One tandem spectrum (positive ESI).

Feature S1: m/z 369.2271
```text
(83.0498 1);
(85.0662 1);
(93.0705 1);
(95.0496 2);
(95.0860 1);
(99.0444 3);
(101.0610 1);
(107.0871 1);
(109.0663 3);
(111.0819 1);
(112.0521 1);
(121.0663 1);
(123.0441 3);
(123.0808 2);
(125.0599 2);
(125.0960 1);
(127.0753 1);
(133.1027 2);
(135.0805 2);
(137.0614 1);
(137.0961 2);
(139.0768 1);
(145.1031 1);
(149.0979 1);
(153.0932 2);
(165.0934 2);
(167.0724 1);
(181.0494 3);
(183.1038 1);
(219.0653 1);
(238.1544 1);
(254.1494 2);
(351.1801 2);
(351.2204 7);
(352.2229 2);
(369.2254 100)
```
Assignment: Likely formula C20H32O6 ([M+H]+, ion C20H33O6+). It comes off at 2.4 min.

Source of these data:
Listed for the study as a whole: Homo sapiens, environmental samples
Acquired on: Orbitrap (Q-Exactive)
Preparation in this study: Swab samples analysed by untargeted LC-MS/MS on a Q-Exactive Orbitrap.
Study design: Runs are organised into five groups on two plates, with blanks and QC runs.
Material: swab
